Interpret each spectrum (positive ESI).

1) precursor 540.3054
86.096 4 = C5H12N+ | 104.107 25 = C5H14NO+ | 105.110 2 | 146.982 25 = C2H5NaO4P+ | 164.990 2 | 176.993 3 | 184.077 2 | 335.257 13 = C21H35O3+ | 336.264 2 | 481.233 100 = C23H39NaO7P+ (loss of C3H9N) | 482.236 26 | 483.244 3 | 540.309 15 = precursor
-> C26H48NNaO7P+; most likely C26H48NO7P as [M+Na]+. No structure assigned. Likely class: Glycerophospholipids. Confidence 0.97. tR 6.6 min.

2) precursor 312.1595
103.054 20 = C8H7+ | 112.076 6 = C6H10NO+ | 131.049 57 = C9H7O+ | 132.053 5 | 135.045 3 | 138.091 14 = C8H12NO+ | 141.070 72 = C11H9+ | 142.074 8 | 159.045 3 | 161.060 16 = C10H9O2+ | 164.107 4 | 169.065 100 = C12H9O+ | 170.068 12 | 171.079 2 | 185.060 3 | 187.076 3 | 197.060 26 = C13H9O2+ | 198.064 3 | 199.075 24 = C13H11O2+ | 200.079 3 | 227.070 51 = C14H11O3+ (loss of C5H11N) | 228.072 5 | 312.158 2 = precursor
-> Likely Piperettine, O=C(C=CC=CC=Cc1ccc2c(c1)OCO2)N1CCCCC1 (C19H21NO3, [M+H]+). Likely class: Benzodioxoles. Confidence 0.71. tR 6.7 min.
Ranked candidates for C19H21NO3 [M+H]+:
- Piperettine, O=C(C=CC=CC=Cc1ccc2c(c1)OCO2)N1CCCCC1: 71%
- other: 29%

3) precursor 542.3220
86.097 10 = C5H12N+ | 95.087 3 | 104.107 5 = C5H14NO+ | 109.103 2 | 123.117 3 | 146.982 100 = C2H5NaO4P+ | 147.987 3 | 184.073 18 | 240.103 2 | 337.274 61 = C21H37O3+ | 338.280 15 | 339.280 2 | 359.255 6 = C21H36NaO3+ | 483.249 56 = C23H41NaO7P+ (loss of C3H9N) | 484.252 15 | 485.253 3 | 542.322 25 = precursor
-> C26H50NNaO7P+; most likely C26H50NO7P as [M+Na]+. No structure assigned. Likely class: Glycerophospholipids. Confidence 1.00. tR 6.8 min.

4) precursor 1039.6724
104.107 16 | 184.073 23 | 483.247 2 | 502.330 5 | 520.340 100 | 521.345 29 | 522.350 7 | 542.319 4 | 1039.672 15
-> Best ion formula, uncertain: C52H101N2O14P2+. Much of the strong signal is not assigned to this ion. tR 7.0 min.

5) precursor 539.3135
86.097 8 | 104.107 46 | 125.001 3 | 146.982 24 = C2H5NaO4P+ | 184.074 24 = C9H12O4+• | 240.100 2 | 337.206 3 | 337.274 17 = C21H37O3+ | 473.199 3 | 483.250 100 = C23H41NaO7P+ (loss of C4H8) | 484.252 18 | 502.333 4 | 539.314 2 = precursor
-> Best ion formula, uncertain: C27H49NaO7P+. Another ion of the same compound would help confirm this. Confidence 0.64. tR 7.0 min.

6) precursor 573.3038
98.984 3 | 155.011 15 = C3H8O5P+ | 173.021 4 | 239.238 4 | 261.038 3 | 313.274 100 = C19H37O3+ | 314.276 17 | 315.282 3 | 335.071 2
-> Likely the lipid LPI 16:0 (C25H49O12P, [M+H]+). Confidence 0.90. tR 7.0 min.

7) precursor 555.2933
81.069 7 = C6H9+ | 95.086 9 = C7H11+ | 98.984 16 = H4O4P+ | 109.099 9 | 155.011 100 = C3H8O5P+ | 155.183 5 | 156.014 5 | 198.975 13 | 239.237 5 = C16H31O+ | 313.274 35 = C19H37O3+ | 314.278 13 | 317.064 5 = C9H18O10P+ | 553.247 10
-> Likely the lipid LPI 16:0 (C25H49O12P, [M+H-H2O]+). Confidence 0.72. tR 7.0 min.

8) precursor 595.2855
104.107 13 | 111.117 4 = C8H15+ | 120.965 5 | 155.014 4 | 176.992 26 = C3H7NaO5P+ | 195.002 5 | 203.052 19 = C6H12NaO6+ | 265.008 40 = C6H11NaO8P+ | 283.019 91 = C6H13NaO9P+ | 284.025 9 | 313.275 75 | 314.277 21 | 337.280 4 | 339.290 57 = C21H39O3+ | 353.263 10 | 357.051 7 | 412.341 15 | 415.224 44 = C19H37NaO6P+ | 416.225 12 | 433.233 25 = C19H39NaO7P+ | 434.237 11 | 499.175 7 | 537.303 27 | 538.303 7 | 553.265 5 | 578.275 5 | 593.265 5 | 595.287 100 = precursor
-> Likely the lipid LPI 16:0 (C25H49O12P, [M+Na]+). Confidence 0.79. tR 7.0 min.

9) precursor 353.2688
67.054 10 = C5H7+ | 79.055 20 = C6H7+ | 81.070 36 = C6H9+ | 91.055 19 | 93.069 30 = C7H9+ | 95.087 30 = C7H11+ | 105.071 8 | 107.086 45 = C8H11+ | 109.102 40 = C8H13+ | 117.070 14 = C9H9+ | 119.087 16 | 121.101 46 = C9H13+ | 123.116 11 = C9H15+ | 131.085 26 = C10H11+ | 133.100 18 = C10H13+ | 135.117 41 = C10H15+ | 137.131 11 | 145.102 14 | 147.118 13 | 149.132 39 = C11H17+ | 159.116 20 = C12H15+ | 161.133 20 = C12H17+ | 163.147 19 | 173.131 20 | 187.147 18 | 243.211 24 = C18H27+ | 261.221 100 = C18H29O+ (loss of C3H8O3) | 262.225 13
-> Tentatively the lipid MG 18:3 (C21H36O4, [M+H]+). Confidence 0.51. tR 7.0 min.

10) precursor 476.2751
95.087 3 | 120.966 4 | 195.003 5 = C3H9NaO6P+ | 308.295 100 = C20H38NO+ | 309.300 10 | 313.275 19 = C19H37O3+ | 339.292 3 | 415.222 10 = C19H37NaO6P+ (loss of C2H7NO) | 433.231 43 = C19H39NaO7P+ (loss of C2H5N) | 434.236 9
-> Likely the lipid LPE 16:0 (C21H44NO7P, [M+Na]+). Confidence 0.79. tR 7.1 min.

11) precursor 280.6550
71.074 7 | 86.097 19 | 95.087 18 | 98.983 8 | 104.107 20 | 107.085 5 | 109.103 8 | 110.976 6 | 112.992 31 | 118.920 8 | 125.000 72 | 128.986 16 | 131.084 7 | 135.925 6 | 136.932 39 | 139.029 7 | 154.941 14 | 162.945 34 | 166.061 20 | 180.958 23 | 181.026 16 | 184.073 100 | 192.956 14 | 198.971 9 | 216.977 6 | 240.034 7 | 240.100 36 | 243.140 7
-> Likely inorganic or metal-containing ion. A better scan would help confirm this. Confidence 0.78. tR 7.2 min.

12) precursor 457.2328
81.070 10 = C6H9+ | 93.069 5 = C7H9+ | 95.086 12 = C7H11+ | 97.101 7 = C7H13+ | 105.070 7 = C8H9+ | 107.085 6 = C8H11+ | 109.101 13 = C8H13+ | 111.080 8 = C7H11O+ | 120.966 19 | 121.100 14 | 123.117 8 = C9H15+ | 133.104 11 | 135.118 14 | 147.118 11 = C11H15+ | 149.133 6 = C11H17+ | 161.130 8 | 163.146 7 | 175.150 10 | 189.165 7 | 195.004 10 = C3H9NaO6P+ | 201.164 7 = C15H21+ | 203.179 6 = C15H23+ | 247.205 6 | 337.273 100 = C19H38NaO3+ | 338.278 27 | 339.281 7 | 359.254 13 | 457.230 21 = precursor
-> Tentatively the lipid LPA 18:2 (C21H39O7P, [M+Na]+). Confidence 0.51. tR 7.2 min.

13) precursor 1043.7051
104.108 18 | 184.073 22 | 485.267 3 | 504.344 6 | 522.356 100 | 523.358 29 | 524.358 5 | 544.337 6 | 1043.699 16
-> Composition C52H105N2O14P2+; not identified further. Much of the strong signal is not assigned to this ion. tR 7.3 min.

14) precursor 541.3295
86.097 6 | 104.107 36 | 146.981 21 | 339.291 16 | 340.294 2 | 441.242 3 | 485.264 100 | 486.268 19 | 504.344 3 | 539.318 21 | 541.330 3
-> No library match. Formula: undetermined. By mass alone: 104.107 C5H14NO+, 86.097 C5H12N+. Possible markers: 104.107 (choline). tR 7.3 min.

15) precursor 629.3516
185.042 19 = C6H10NaO5+ | 203.053 23 = C6H12NaO6+ | 449.286 7 = C24H42NaO6+ | 467.299 99 = C24H44NaO7+ | 468.303 33 | 469.300 4 = C22H45O10+ | 629.350 100 = precursor
-> [M+Na]+ of C30H54O12; a weak lead is CCCCCCCCC=CCCCCCCCC(=O)OCC1OC(OC2(CO)OC(CO)C(O)C2O)C(O)C(O)C1O or something close to it. Confidence 0.52. tR 7.4 min.
Ranked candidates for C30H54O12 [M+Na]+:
- CCCCCCCCC=CCCCCCCCC(=O)OCC1OC(CO)(OC2OC(CO)C(O)C(O)C2O)C(O)C1O: 12%
- CCCCCCCCC=CCCCCCCCC(=O)OCC1OC(OC2OC(CO)C(O)C(O)C2O)C(O)C(O)C1O: 6%
- CCCCCCCCC=CCCCCCCCC(=O)OC1C(O)C(CO)OC1(CO)OC1OC(CO)C(O)C(O)C1O: 6%
- CCCCCCCCC=CCCCCCCCC(=O)OCC1OC(OC2(CO)OC(CO)C(O)C2O)C(O)C(O)C1O: 6%
- CCCCCCCCC=CCCCCCCCC(=O)OCC1(OC2OC(CO)C(O)C(O)C2O)OC(CO)C(O)C1O: 4%
- other: 66%

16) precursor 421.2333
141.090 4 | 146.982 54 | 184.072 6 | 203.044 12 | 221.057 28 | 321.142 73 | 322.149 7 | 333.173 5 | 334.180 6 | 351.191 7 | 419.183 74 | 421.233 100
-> Composition C18H39NaO7P+; not identified further. A better scan would help confirm this. tR 7.5 min.

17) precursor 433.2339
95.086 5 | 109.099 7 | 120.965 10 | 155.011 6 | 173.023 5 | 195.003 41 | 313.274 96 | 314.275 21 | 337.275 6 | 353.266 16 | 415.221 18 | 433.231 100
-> Composition C19H39NaO7P+; not identified further. tR 7.6 min.

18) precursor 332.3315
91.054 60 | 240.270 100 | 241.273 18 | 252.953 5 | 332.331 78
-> Composition C23H42N+; not identified further. A better scan would help confirm this. tR 7.7 min.

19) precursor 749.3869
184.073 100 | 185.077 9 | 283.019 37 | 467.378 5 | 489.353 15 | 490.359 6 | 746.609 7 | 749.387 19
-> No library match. Tentative formulas, best first: C38H57N2O13+ (score 0.13, explains 91%). tR 7.9 min.

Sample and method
Source given for the study: food metagenome
Acquired on: maXis
Preparation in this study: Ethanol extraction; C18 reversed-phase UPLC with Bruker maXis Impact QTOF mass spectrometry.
Material: food
Extract: ethanol
Method: C18 RP-UPLC, Bruker maXis Impact QTOF
Project: ONR - Human Diet - QTOF
Accession: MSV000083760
